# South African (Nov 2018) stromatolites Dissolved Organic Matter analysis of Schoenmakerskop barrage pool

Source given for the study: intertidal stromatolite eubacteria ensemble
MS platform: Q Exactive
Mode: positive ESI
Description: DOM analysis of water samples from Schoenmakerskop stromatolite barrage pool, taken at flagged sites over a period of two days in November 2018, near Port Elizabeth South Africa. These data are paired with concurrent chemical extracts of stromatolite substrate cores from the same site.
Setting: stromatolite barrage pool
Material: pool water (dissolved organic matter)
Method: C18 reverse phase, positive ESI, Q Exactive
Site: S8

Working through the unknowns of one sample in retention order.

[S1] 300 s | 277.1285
87.0442:999[C4H7O2+] 105.0547:264[C4H9O3+] 155.0703:122[C8H11O3+] 173.0809:77[C8H13O4+]
ID: [M+H]+ of C12H20O7; best candidate, uncertain: 3R-[3R-(3R-Hydroxybutyryloxy)-butyryloxy)buteric acid, CC(O)CC(=O)OC(C)CC(=O)OC(C)CC(=O)O.
Structure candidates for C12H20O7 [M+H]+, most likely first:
  3R-[3R-(3R-Hydroxybutyryloxy)-butyryloxy)buteric acid, CC(O)CC(=O)OC(C)CC(=O)OC(C)CC(=O)O: 0.54
  something else: 0.46

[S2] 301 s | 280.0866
97.1012:95 99.0441:92[C5H7O2+] 110.0966:53[C7H12N+] 113.0597:999[C6H9O2+] 125.0961:164[C8H13O+] 135.0440:201[C8H7O2+] 137.1072:108[C8H13N2+] 171.1018:43 182.0495:244[C6H8N5S+] 189.1122:201 201.1274:46 227.1279:316 234.0808:356[C10H12N5S+] 245.1383:258 262.0760:559[C11H12N5OS+] 262.1069:51 262.1462:43 262.1804:228 280.0864:519[precursor]
ID: Likely formula C11H13N5O2S ([M+H]+, ion C11H14N5O2S+). Likely class: Imidazopyrimidines. This scan alone may not settle the call.
Structure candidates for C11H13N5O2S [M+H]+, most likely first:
  CSc1nc(NCC=C(C)C(=O)O)c2[nH]cnc2n1 (in silico): 0.20
  something else: 0.80

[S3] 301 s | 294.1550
87.0441:999[C4H7O2+] 105.0546:407[C4H9O3+] 155.0703:375[C8H11O3+] 173.0809:389[C8H13O4+] 191.0914:272[C8H15O5+] 259.1174:59[C12H19O6+]
ID: [M+NH4]+ of C12H20O7; best candidate, uncertain: 3R-[3R-(3R-Hydroxybutyryloxy)-butyryloxy)buteric acid, CC(O)CC(=O)OC(C)CC(=O)OC(C)CC(=O)O. Likely class: Carboxylic acids and derivatives.
Structure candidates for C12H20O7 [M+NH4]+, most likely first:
  3R-[3R-(3R-Hydroxybutyryloxy)-butyryloxy)buteric acid, CC(O)CC(=O)OC(C)CC(=O)OC(C)CC(=O)O: 0.70
  something else: 0.30

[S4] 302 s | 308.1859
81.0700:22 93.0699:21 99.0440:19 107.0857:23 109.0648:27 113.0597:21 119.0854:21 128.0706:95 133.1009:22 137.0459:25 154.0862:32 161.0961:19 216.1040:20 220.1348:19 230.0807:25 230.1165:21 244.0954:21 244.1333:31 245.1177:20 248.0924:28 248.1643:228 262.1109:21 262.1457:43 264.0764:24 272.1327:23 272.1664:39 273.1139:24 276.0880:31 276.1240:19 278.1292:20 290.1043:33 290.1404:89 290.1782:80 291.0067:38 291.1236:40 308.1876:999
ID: Mass differences fit C2H4O2 to 248.1643. Fragments with one fitting formula: 154.0862 C8H12NO2+, 128.0706 C6H10NO2+, 119.0854 C9H11+, 113.0597 C6H9O2+, 109.0648 C7H9O+, 107.0857 C8H11+, 99.0440 C5H7O2+, 93.0699 C7H9+, 81.0700 C6H9+.

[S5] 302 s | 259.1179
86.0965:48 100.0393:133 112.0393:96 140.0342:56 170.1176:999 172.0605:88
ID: Composition C12H19O6+; not identified further. This scan alone may not settle the call. Much of the strong signal is not assigned to this ion.

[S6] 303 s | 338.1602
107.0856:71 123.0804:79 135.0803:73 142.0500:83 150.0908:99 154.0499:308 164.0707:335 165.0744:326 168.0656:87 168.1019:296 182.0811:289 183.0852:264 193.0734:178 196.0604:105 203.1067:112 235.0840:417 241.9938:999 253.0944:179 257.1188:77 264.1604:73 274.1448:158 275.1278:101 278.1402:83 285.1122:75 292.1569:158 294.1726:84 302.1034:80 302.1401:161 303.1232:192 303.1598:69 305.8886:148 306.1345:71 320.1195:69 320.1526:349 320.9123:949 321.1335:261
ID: Mass differences fit NH3 to 321.1335, H2O + NH3 to 303.1232, CH2O2 + H2O to 274.1448. Fragments with one fitting formula: 168.1019 C9H14NO2+, 168.0656 C8H10NO3+, 154.0499 C7H8NO3+, 150.0908 C9H12NO+, 142.0500 C6H8NO3+, 135.0803 C9H11O+, 123.0804 C8H11O+, 107.0856 C8H11+.

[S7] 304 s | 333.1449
95.0492:46[C6H7O+] 107.0856:45[C8H11+] 109.0649:44[C7H9O+] 119.0858:41[C9H11+] 123.0806:41[C8H11O+] 124.0393:64[C6H6NO2+] 135.0440:470[C8H7O2+] 135.0802:41[C9H11O+] 137.0598:43[C8H9O2+] 150.0550:46[C8H8NO2+] 168.0655:237[C8H10NO3+] 185.0959:40[C13H13O+] 199.1117:50[C14H15O+] 227.1074:50[C15H15O2+] 241.1194:41 269.0890:43 269.1192:48 273.1175:50 287.0846:620 287.1339:62 297.1157:43 301.1185:999[C16H17N2O4+] 301.1516:72 315.0923:91 315.1284:118 315.1672:94
ID: Tentative composition C17H21N2O5+.

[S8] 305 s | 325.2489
83.0494:119[C5H7O+] 93.0700:100[C7H9+] 95.0493:135[C6H7O+] 95.0856:103[C7H11+] 97.0650:106[C6H9O+] 99.0442:119[C5H7O2+] 101.0599:93[C5H9O2+] 107.0856:140[C8H11+] 109.0649:164[C7H9O+] 123.0805:151[C8H11O+] 127.0754:123[C7H11O2+] 135.0804:113[C9H11O+] 145.1012:112[C11H13+] 149.0962:135[C10H13O+] 151.0755:134[C9H11O2+] 154.0863:281[C8H12NO2+] 159.1169:95[C12H15+] 161.0963:100[C11H13O+] 163.1117:122[C11H15O+] 165.0913:103[C10H13O2+] 171.1133:190[C8H15N2O2+] 172.0970:632[C8H14NO3+] 173.0962:99[C12H13O+] 177.0911:97[C11H13O2+] 187.1120:106 189.1236:938[C8H17N2O3+] 191.1064:114 219.1007:105 233.1167:93 257.1862:468[C13H25N2O3+] 261.1111:115 289.1427:139 289.1790:97 307.1138:189 307.1516:153 325.2480:999[precursor]
ID: Likely formula C18H32N2O3 ([M+H]+, ion C18H33N2O3+).

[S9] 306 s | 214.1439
154.1227:999[C9H16NO+] 196.1809:192
ID: Likely formula C11H19NO3 ([M+H]+, ion C11H20NO3+).

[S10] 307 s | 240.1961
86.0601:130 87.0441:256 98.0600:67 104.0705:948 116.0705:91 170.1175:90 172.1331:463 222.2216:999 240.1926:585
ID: Mass differences fit C5H8 to 172.1331. Fragments with one fitting formula: 172.1331 C9H18NO2+, 170.1175 C9H16NO2+, 116.0705 C5H10NO2+, 104.0705 C4H10NO2+, 98.0600 C5H8NO+, 87.0441 C4H7O2+, 86.0601 C4H8NO+.

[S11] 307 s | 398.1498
182.0495:507[C6H8N5S+] 231.0700:48[C11H11N4S+] 248.0966:126[C11H14N5S+] 266.1071:999[C11H16N5OS+] 317.1375:50 335.1482:51 345.1322:50 363.1422:109 381.1528:70 398.1488:275[precursor]
ID: [M+H]+ of C16H23N5O5S; a weak lead is 2-Methylthioribosyl-trans-zeatin, CSc1nc(NCC=C(C)CO)c2ncn(C3OC(CO)C(O)C3O)c2n1 or something close to it.
Structure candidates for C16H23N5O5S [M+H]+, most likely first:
  2-Methylthioribosyl-trans-zeatin, CSc1nc(NCC=C(C)CO)c2ncn(C3OC(CO)C(O)C3O)c2n1: 0.27
  something else: 0.73

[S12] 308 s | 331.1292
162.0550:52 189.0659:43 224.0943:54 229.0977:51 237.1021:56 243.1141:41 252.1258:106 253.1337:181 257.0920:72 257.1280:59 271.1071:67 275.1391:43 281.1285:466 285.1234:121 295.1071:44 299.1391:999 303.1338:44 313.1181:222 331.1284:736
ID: Composition C17H19N2O5+; not identified further. This scan alone may not settle the call.

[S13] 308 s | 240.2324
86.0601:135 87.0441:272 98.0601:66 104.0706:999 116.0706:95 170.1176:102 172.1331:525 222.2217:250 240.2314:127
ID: Tentative composition C15H30NO+. Much of the strong signal is not assigned to this ion.

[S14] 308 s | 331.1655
162.0550:51[C9H8NO2+] 189.0659:46[C10H9N2O2+] 224.0943:57 229.0985:58 237.1023:51[C15H13N2O+] 243.1144:48 252.1258:98 253.1339:179[C16H17N2O+] 257.0921:75[C14H13N2O3+] 257.1281:65[C15H17N2O2+] 271.1072:74[C15H15N2O3+] 275.1394:42[C15H19N2O3+] 281.1285:472[C17H17N2O2+] 285.1234:129[C16H17N2O3+] 295.1071:44 299.1391:999[C17H19N2O3+] 303.1338:47[C16H19N2O4+] 313.1181:227 331.1660:242[precursor]
ID: Likely formula C18H22N2O4 ([M+H]+, ion C18H23N2O4+).

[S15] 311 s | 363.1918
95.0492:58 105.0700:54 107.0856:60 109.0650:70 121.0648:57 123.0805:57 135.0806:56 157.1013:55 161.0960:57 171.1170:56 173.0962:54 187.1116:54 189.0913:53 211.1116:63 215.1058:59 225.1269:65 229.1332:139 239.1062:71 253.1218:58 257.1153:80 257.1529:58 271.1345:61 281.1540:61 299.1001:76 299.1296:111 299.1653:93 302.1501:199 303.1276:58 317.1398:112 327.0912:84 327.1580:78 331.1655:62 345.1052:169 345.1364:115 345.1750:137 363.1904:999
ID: Mass differences fit CH4O to 331.1655. Fragments with one fitting formula: 171.1170 C13H15+, 157.1013 C12H13+, 135.0806 C9H11O+, 123.0805 C8H11O+, 121.0648 C8H9O+, 109.0650 C7H9O+, 107.0856 C8H11+, 105.0700 C8H9+, 95.0492 C6H7O+.

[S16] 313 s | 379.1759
107.0855:118[C8H11+] 109.0648:134[C7H9O+] 119.0854:114[C9H11+] 121.1012:113 123.0804:121[C8H11O+] 135.0805:127[C9H11O+] 149.0963:109[C10H13O+] 151.0755:115[C9H11O2+] 161.0961:118[C11H13O+] 173.0961:140[C12H13O+] 187.1116:112[C13H15O+] 203.1065:124[C13H15O2+] 213.1267:115[C15H17O+] 227.1065:140[C15H15O2+] 229.1216:113[C15H17O2+] 241.1217:106[C16H17O2+] 255.1381:156[C17H19O2+] 257.1162:114[C16H17O3+] 269.1523:145 273.1134:117 273.1490:132[C17H21O3+] 287.1281:113[C17H19O4+] 297.1493:175[C19H21O3+] 301.1089:146 301.1449:115 315.1242:169 315.1600:257 333.1347:123 333.1711:143 343.1173:109 343.1550:255[C20H23O5+] 347.1599:113 361.1278:215 361.1656:377 362.1150:320 379.1768:999[precursor]
ID: Likely formula C20H26O7 ([M+H]+, ion C20H27O7+).
